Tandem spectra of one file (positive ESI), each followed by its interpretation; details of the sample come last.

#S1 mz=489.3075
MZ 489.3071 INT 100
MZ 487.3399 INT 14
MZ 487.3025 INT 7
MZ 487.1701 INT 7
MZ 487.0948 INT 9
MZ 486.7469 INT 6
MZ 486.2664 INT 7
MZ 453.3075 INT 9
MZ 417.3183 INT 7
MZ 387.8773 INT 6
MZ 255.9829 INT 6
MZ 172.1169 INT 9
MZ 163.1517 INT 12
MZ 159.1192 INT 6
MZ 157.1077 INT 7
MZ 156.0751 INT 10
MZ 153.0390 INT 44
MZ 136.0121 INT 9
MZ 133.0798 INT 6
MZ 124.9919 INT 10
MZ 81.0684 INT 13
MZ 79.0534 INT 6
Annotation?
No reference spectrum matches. No confident formula. Low-mass fragments fit 157.1077 C6H13N4O+, 79.0534 C6H7+. RT 5.1 min.

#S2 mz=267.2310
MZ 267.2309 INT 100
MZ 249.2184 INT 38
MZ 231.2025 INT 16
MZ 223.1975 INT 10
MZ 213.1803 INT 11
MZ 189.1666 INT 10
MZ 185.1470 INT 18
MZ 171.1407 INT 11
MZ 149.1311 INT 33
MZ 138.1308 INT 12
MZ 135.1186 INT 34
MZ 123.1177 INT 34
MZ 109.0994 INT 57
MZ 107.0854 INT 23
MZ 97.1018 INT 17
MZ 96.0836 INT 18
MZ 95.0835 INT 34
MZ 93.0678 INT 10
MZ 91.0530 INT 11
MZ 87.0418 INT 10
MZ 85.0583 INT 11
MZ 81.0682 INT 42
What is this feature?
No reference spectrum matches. No confident formula. Low-mass fragments fit 107.0854 C8H11+, 97.1018 C7H13+. RT 5.2 min.

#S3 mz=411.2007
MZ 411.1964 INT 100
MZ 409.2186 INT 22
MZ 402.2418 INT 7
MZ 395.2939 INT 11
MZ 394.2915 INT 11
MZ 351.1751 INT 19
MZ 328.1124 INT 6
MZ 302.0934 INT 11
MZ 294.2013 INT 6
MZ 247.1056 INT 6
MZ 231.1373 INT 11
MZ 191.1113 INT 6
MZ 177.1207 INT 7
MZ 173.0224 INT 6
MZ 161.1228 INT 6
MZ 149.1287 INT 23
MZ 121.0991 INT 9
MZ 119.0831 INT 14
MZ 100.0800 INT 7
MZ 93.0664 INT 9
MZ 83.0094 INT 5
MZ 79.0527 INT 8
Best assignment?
The ion is C19H32NaO8+. This scan alone may not settle the call. RT 5.2 min.

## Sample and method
Species: Homo sapiens
Instrument: maXis
Study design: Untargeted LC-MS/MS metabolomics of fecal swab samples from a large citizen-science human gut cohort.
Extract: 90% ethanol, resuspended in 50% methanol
Material: feces
Data set: AmericanGut3K dataset
